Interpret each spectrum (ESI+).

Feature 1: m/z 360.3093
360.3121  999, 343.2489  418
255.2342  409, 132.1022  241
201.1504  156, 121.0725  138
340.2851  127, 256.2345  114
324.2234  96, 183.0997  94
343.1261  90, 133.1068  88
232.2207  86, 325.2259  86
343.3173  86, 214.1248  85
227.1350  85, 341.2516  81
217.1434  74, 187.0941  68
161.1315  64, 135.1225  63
Ion formula C20H42NO4+; adduct and structure open. This scan alone may not settle the call. Retention 328 s.

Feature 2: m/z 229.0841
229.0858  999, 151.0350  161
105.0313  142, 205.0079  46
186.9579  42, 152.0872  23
Ion formula probably C14H13O3+. This scan alone may not settle the call. Retention 329 s.

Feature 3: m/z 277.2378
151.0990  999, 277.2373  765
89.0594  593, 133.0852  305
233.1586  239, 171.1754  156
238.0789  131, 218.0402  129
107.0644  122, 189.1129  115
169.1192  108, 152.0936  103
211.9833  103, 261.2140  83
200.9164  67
Ion formula probably C15H33O4+. Retention 332 s.

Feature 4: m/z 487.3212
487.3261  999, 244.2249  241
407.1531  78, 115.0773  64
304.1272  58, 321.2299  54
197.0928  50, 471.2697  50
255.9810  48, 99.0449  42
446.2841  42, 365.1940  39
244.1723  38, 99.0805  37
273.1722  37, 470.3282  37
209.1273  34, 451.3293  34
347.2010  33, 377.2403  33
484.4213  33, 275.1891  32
Ion formula probably C24H48NaO8+. This ion alone may not settle the call. Retention 323 s.

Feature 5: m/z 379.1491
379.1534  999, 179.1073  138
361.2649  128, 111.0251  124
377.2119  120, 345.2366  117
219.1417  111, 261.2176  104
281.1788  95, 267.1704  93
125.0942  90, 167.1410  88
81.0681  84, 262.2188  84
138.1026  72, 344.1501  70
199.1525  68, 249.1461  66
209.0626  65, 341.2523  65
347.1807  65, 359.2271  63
Ion formula probably C21H24NaO5+. This ion alone may not settle the call. Retention 330 s.

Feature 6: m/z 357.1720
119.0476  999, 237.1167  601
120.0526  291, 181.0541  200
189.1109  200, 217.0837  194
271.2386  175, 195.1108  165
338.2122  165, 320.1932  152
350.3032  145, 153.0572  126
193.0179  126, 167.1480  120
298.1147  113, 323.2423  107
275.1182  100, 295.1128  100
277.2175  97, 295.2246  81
Ion formula probably C21H25O5+. This scan alone may not settle the call. Some main peaks are unassigned, so the spectrum may be mixed. Retention 330 s.

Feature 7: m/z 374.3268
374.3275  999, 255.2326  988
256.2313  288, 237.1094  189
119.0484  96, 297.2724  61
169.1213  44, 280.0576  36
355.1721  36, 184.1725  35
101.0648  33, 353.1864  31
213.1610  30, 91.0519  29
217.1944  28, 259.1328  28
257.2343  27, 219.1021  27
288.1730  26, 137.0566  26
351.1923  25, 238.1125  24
Ion formula probably C21H44NO4+. This scan alone may not settle the call. (p = 0.73). Retention 331 s.
Peaks: 119.0484 C8H7O+; 169.1213 C10H17O2+; 255.2326 C16H31O2+; 374.3275 precursor

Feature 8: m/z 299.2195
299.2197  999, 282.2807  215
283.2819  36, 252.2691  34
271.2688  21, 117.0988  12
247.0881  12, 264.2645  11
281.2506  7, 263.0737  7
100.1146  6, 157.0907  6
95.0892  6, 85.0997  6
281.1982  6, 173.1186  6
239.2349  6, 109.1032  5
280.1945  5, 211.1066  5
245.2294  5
Ion formula probably C17H31O4+. This scan alone may not settle the call. Retention 332 s.

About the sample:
Species: Homo sapiens
Instrument: maXis
Preparation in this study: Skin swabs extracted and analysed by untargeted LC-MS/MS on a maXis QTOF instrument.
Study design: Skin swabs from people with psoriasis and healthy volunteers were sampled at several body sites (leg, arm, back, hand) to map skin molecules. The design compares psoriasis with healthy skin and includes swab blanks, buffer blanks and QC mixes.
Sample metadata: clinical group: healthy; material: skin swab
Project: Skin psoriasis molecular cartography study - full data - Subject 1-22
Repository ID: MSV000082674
